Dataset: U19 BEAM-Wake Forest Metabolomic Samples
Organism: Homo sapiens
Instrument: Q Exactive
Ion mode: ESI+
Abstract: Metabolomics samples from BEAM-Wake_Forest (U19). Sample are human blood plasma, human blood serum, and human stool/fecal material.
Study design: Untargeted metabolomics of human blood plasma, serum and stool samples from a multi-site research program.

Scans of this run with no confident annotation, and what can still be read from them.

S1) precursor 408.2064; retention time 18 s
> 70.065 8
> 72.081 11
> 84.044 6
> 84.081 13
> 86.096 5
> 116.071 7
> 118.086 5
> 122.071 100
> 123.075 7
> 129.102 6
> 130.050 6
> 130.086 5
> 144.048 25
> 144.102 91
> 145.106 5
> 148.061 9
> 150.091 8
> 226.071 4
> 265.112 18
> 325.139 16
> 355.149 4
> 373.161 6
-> Formula candidates: C19H30N5O3S+, score 0.16. By mass alone: 150.091 C9H12NO+, 148.061 C5H10NO4+, 144.102 C7H14NO2+, 130.086 C6H12NO2+, 130.050 C5H8NO3+, 129.102 C6H13N2O+, 122.071 C6H8N3+, 118.086 C5H12NO2+, 116.071 C5H10NO2+, 84.081 C5H10N+, 84.044 C4H6NO+, 72.081 C4H10N+, 70.065 C4H8N+.

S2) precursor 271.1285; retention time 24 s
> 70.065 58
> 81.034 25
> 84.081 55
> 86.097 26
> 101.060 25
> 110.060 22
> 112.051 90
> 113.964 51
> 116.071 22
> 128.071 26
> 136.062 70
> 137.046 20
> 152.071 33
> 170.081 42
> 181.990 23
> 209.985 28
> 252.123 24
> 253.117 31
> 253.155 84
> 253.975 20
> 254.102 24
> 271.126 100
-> Best ion formula, uncertain: C12H19N2O5+. This ion alone may not settle the call.

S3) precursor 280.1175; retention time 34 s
> 55.055 8 (C4H7+)
> 70.065 13 (C4H8N+)
> 72.081 19 (C4H10N+)
> 81.034 11 (C5H5O+)
> 81.045 9
> 84.081 11 (C5H10N+)
> 85.029 8 (C4H5O2+)
> 86.097 10 (C5H12N+)
> 87.044 13 (C4H7O2+)
> 101.060 15 (C5H9O2+)
> 120.081 46 (C8H10N+)
> 122.072 43
> 123.079 100
> 131.058 14
> 132.081 14 (C9H10N+)
> 136.076 8 (C8H10NO+)
> 165.077 16
> 182.118 9 (C10H16NO2+ (C4H2O3 lost))
> 216.102 10 (C13H14NO2+ (CH2O2 + H2O lost))
> 234.113 41 (C13H16NO3+ (CH2O2 lost))
> 262.107 34 (C14H16NO4+ (H2O lost))
> 280.118 54 (C14H18NO5+ (precursor))
-> Ion formula C14H18NO5+; adduct and structure open. A better scan would help confirm this. (p = 0.95)

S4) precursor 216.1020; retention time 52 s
> 70.065 7 (C4H8N+)
> 72.081 14
> 86.060 5 (C4H8NO+)
> 93.070 7 (C7H9+)
> 96.044 27 (C5H6NO+)
> 111.081 7 (C7H11O+)
> 114.055 8 (C5H8NO2+)
> 121.065 100 (C8H9O+ (C5H5NO lost))
> 122.068 9
> 130.050 5
> 135.081 8 (C9H11O+ (C4H3NO lost))
> 139.076 6 (C8H11O2+ (C5H3N lost))
> 142.050 4
> 152.107 5
> 153.091 6
> 170.081 5
> 172.043 4
> 181.086 8
> 189.044 8
> 198.077 5
> 198.113 17
> 216.102 21 (C13H14NO2+ (precursor))
-> Best ion formula, uncertain: C13H14NO2+. (p = 0.57)

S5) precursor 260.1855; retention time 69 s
> 70.065 16 (C4H8N+)
> 72.081 15 (C4H10N+)
> 81.034 18 (C5H5O+)
> 84.045 34 (C4H6NO+)
> 84.081 21 (C5H10N+)
> 86.060 31 (C4H8NO+)
> 86.097 88 (C5H12N+)
> 99.044 19 (C5H7O2+)
> 109.029 29 (C6H5O2+)
> 116.071 24 (C5H10NO2+)
> 130.050 21 (C5H8NO3+)
> 132.102 57 (C6H14NO2+)
> 143.107 58 (C8H15O2+)
> 150.058 16
> 198.113 19 (C10H16NO3+ (C3H10O lost))
> 214.145 16 (C11H20NO3+ (C2H6O lost))
> 216.032 100
> 224.092 45
> 224.165 19 (C13H22NO2+ (2 H2O lost))
> 225.149 17 (C13H21O3+ (H2O + NH3 lost))
> 242.175 22 (C13H24NO3+ (H2O lost))
> 260.187 31 (C13H26NO4+ (precursor))
-> Ion formula C13H26NO4+; adduct and structure open. Likely class: Carboxylic acids and derivatives. (p = 0.98)

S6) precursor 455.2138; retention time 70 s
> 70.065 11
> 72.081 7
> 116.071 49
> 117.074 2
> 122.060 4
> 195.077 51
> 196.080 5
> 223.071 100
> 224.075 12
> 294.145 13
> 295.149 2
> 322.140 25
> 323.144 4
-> By mass alone: 116.071 C5H10NO2+, 72.081 C4H10N+, 70.065 C4H8N+.

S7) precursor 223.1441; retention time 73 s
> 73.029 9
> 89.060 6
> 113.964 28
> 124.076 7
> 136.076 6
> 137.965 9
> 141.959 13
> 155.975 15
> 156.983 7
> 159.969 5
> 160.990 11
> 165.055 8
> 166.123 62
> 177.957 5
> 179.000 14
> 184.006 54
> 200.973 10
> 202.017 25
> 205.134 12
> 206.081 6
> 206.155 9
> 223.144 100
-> Best ion formula, uncertain: C12H19N2O2+. A better scan would help confirm this.

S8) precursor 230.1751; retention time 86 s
> 69.070 13 (C5H9+)
> 70.065 19
> 72.081 38
> 85.065 69 (C5H9O+)
> 86.097 73
> 93.070 16 (C7H9+)
> 107.086 33 (C8H11+)
> 109.065 24 (C7H9O+)
> 114.066 100
> 116.071 39
> 121.065 20 (C8H9O+)
> 121.102 26 (C9H13+)
> 125.096 17 (C8H13O+)
> 139.112 16 (C9H15O+ (C3H9NO2 lost))
> 149.096 32 (C10H13O+ (C2H11NO2 lost))
> 151.076 16
> 166.086 16
> 167.107 77 (C10H15O2+ (C2H9NO lost))
> 184.097 15
> 185.081 13
> 197.081 14
> 212.092 19
-> Ion formula C12H24NO3+; adduct and structure open. (p = 1.00)

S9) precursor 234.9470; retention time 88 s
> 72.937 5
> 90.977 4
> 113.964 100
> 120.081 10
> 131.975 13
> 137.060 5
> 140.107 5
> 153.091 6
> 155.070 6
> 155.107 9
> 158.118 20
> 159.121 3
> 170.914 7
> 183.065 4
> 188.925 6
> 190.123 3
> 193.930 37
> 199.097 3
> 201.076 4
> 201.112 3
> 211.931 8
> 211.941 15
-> Reads as inorganic or metal-containing ion. (p = 0.80)

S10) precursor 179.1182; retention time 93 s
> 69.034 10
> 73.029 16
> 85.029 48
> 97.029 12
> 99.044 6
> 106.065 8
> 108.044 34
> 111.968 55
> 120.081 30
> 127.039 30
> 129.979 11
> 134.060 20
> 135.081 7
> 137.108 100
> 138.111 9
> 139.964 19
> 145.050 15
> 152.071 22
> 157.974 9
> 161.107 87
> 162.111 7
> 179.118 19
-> Losses from the precursor: H2O to 161.107, C2H2O to 137.108, C2H7N to 134.060. By mass alone: 161.107 C10H13N2+, 137.108 C8H13N2+, 135.081 C9H11O+, 120.081 C8H10N+, 108.044 C6H6NO+, 106.065 C7H8N+, 69.034 C4H5O+. Commonly read as 120.081 (phenylalanine immonium), though other structures fit.

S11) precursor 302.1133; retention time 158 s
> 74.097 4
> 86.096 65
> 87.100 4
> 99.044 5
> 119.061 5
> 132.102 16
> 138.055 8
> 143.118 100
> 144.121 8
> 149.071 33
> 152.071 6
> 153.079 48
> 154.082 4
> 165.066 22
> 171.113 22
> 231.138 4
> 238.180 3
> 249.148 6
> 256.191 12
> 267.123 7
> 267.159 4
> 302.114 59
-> Formula candidates: C15H16N3O4+, score 0.58. The first would be C15H15N3O4 as [M+H]+. Assuming C15H16N3O4+: assigned ions: 165.066 C8H9N2O2+, 152.071 C8H10NO2+, 149.071 C8H9N2O+, 138.055 C7H8NO2+, 119.061 C7H7N2+, 99.044 C5H7O2+.

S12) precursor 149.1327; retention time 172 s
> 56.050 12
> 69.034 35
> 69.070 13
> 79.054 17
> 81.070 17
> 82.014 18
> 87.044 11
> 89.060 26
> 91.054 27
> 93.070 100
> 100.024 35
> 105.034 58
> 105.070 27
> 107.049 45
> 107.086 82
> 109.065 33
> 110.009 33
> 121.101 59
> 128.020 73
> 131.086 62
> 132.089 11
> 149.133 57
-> Ion formula C11H17+; adduct and structure open.

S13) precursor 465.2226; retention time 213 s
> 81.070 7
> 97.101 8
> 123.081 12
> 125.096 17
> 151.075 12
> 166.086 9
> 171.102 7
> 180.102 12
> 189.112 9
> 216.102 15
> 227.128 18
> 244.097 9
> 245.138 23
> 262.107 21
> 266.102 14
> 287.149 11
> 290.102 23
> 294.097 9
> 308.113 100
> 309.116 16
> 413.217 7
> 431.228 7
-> Formula candidates: C23H33N2O8+, score 0.11. By mass alone: 171.102 C9H15O3+, 125.096 C8H13O+, 123.081 C8H11O+, 97.101 C7H13+, 81.070 C6H9+.

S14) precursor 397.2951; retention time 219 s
> 71.049 41 (C4H7O+)
> 81.070 61 (C6H9+)
> 85.065 43 (C5H9O+)
> 93.070 43 (C7H9+)
> 95.049 36 (C6H7O+)
> 95.086 64 (C7H11+)
> 99.044 54 (C5H7O2+)
> 107.086 69 (C8H11+)
> 109.101 66 (C8H13+)
> 119.086 49 (C9H11+)
> 121.101 52 (C9H13+)
> 123.081 71 (C8H11O+)
> 125.096 100 (C8H13O+)
> 127.112 48 (C8H15O+)
> 133.102 59 (C10H13+)
> 135.081 38 (C9H11O+)
> 135.117 51 (C10H15+)
> 143.107 53 (C8H15O2+)
> 145.102 36 (C11H13+)
> 147.117 47 (C11H15+)
> 173.133 36 (C13H17+)
> 175.148 42 (C13H19+)
-> C23H41O5+; most likely C23H40O5 as [M+H]+. No structure assigned. A better scan would help confirm this. (p = 0.81)

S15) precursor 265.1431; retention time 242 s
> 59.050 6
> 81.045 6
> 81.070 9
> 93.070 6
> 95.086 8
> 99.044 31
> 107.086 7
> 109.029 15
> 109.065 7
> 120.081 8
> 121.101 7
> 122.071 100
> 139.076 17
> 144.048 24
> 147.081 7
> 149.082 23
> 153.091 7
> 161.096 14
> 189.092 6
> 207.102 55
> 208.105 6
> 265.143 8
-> Best ion formula, uncertain: C15H21O4+.

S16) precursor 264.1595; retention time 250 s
> 93.070 9 (C7H9+)
> 95.086 8 (C7H11+)
> 99.044 9 (C5H7O2+)
> 101.060 8 (C5H9O2+)
> 108.081 11 (C7H10N+)
> 119.086 8 (C9H11+)
> 122.071 59
> 123.081 13 (C8H11O+)
> 125.060 15 (C7H9O2+)
> 134.097 69 (C9H12N+)
> 135.100 7
> 137.096 15 (C9H13O+)
> 144.048 14
> 146.097 17 (C10H12N+)
> 149.082 13
> 155.107 6 (C9H15O2+)
> 165.091 58 (C10H13O2+ (C5H9NO lost))
> 183.102 90 (C10H15O3+ (C5H7N lost))
> 184.105 11
> 228.139 6 (C15H18NO+ (2 H2O lost))
> 246.149 20 (C15H20NO2+ (H2O lost))
> 264.159 100 (C15H22NO3+ (precursor))
-> C15H22NO3+; most likely C15H21NO3 as [M+H]+. No structure assigned. (p = 0.87)

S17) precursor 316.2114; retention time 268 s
> 67.055 24 (C5H7+)
> 69.070 19 (C5H9+)
> 81.070 46 (C6H9+)
> 85.065 19 (C5H9O+)
> 93.070 31 (C7H9+)
> 95.086 60 (C7H11+)
> 99.044 19 (C5H7O2+)
> 107.086 21 (C8H11+)
> 109.101 41 (C8H13+)
> 111.081 23 (C7H11O+)
> 119.086 21 (C9H11+)
> 121.102 24 (C9H13+)
> 123.081 34 (C8H11O+)
> 125.096 23 (C8H13O+)
> 127.076 65 (C7H11O2+)
> 149.060 23 (C9H9O2+)
> 155.107 20 (C9H15O2+)
> 165.091 41 (C10H13O2+)
> 167.086 68 (C13H11+)
> 168.089 19
> 180.102 63
> 183.102 100 (C10H15O3+)
-> Best ion formula, uncertain: C16H30NO5+. (p = 0.61)

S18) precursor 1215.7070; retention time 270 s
> 148.074 24 (C7H11NNaO+)
> 184.074 3
> 202.084 95
> 203.088 9
> 313.152 2
> 315.168 100
> 316.171 15
> 327.168 16
> 328.172 2
> 619.346 5
-> Best ion formula, uncertain: C66H96N8NaO12+. (p = 0.88).
Possible structures for C33H48N4O6 [2M+Na]+ (probability): Stercobilinogen, CCC1C(=O)NC(Cc2[nH]c(Cc3[nH]c(CC4NC(=O)C(C)C4CC)c(C)c3CCC(=O)O)c(CCC(=O)O)c2C)C1C 30%; something else 70%

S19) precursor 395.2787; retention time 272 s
> 69.070 24 (C5H9+)
> 85.065 20 (C5H9O+)
> 89.060 23
> 93.070 30 (C7H9+)
> 95.085 24 (C7H11+)
> 99.044 38 (C5H7O2+)
> 105.070 24 (C8H9+)
> 107.085 40 (C8H11+)
> 109.101 21 (C8H13+)
> 119.086 21 (C9H11+)
> 121.102 19 (C9H13+)
> 123.081 20 (C8H11O+)
> 125.096 100 (C8H13O+)
> 127.112 44 (C8H15O+)
> 133.101 22 (C10H13+)
> 135.081 21 (C9H11O+)
> 141.091 22 (C8H13O2+)
> 149.096 29 (C10H13O+)
> 155.107 24 (C9H15O2+)
> 189.128 25 (C13H17O+)
> 193.159 19 (C13H21O+)
> 221.154 19 (C14H21O2+)
-> Ion formula C23H39O5+; adduct and structure open. A better scan would help confirm this. (p = 0.94)

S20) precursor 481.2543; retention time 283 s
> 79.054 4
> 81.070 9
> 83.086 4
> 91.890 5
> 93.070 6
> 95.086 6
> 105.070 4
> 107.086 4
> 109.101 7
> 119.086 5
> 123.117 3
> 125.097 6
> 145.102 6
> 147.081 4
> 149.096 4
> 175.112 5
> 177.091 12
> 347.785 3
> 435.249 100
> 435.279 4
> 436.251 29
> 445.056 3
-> Formula candidates: C24H37N2O8+, score 0.87. The first would be C24H36N2O8 as [M+H]+. Assuming C24H37N2O8+: fragment formulas: 435.249 C23H35N2O6+, 177.091 C11H13O2+, 175.112 C12H15O+, 145.102 C11H13+, 125.097 C8H13O+, 119.086 C9H11+, 109.101 C8H13+, 107.086 C8H11+, 95.086 C7H11+, 93.070 C7H9+, 81.070 C6H9+, 79.054 C6H7+. Losses from the precursor: CH2O2 to 435.249.

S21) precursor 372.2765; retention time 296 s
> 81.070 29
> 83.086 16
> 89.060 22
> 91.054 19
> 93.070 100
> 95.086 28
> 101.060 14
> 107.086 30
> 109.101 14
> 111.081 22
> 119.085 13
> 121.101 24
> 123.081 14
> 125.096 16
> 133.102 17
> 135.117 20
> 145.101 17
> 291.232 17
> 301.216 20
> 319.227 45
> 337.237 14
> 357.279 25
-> By mass alone: 145.101 C11H13+, 135.117 C10H15+, 133.102 C10H13+, 125.096 C8H13O+, 123.081 C8H11O+, 121.101 C9H13+, 119.085 C9H11+, 111.081 C7H11O+, 109.101 C8H13+, 107.086 C8H11+, 101.060 C5H9O2+, 95.086 C7H11+, 93.070 C7H9+, 91.054 C7H7+, 89.060 C4H9O2+, 83.086 C6H11+, 81.070 C6H9+. Commonly read as 91.054 (benzyl or tropylium), 89.060 (polyethylene glycol unit), though other structures fit.

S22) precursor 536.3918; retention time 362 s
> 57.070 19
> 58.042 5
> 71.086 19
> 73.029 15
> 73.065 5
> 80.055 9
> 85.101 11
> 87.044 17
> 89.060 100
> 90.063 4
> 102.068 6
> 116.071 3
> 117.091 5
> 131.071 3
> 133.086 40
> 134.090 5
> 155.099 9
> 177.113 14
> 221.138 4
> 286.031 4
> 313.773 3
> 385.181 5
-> By mass alone: 133.086 C6H13O3+, 117.091 C6H13O2+, 89.060 C4H9O2+, 87.044 C4H7O2+, 85.101 C6H13+, 73.029 C3H5O2+, 71.086 C5H11+, 57.070 C4H9+. Commonly read as 133.086 (polyethylene glycol unit), 89.060 (polyethylene glycol unit), though other structures fit.

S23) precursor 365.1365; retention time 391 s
> 57.070 52 (C4H9+)
> 71.086 55 (C5H11+)
> 85.101 40 (C6H13+)
> 86.105 10
> 89.060 100
> 90.063 8
> 90.977 22
> 91.064 6
> 133.086 30
> 137.133 6 (C10H17+)
> 147.079 6 (C8H12NaO+)
> 151.097 81 (C6H15O4+)
> 152.100 13
> 153.996 7
> 204.906 6
> 225.277 6
> 237.110 8
> 237.274 6
> 261.888 6
> 347.315 12
> 360.718 6
> 365.136 45 (C20H22NaO5+ (precursor))
-> Best ion formula, uncertain: C20H22NaO5+. (p = 0.66)
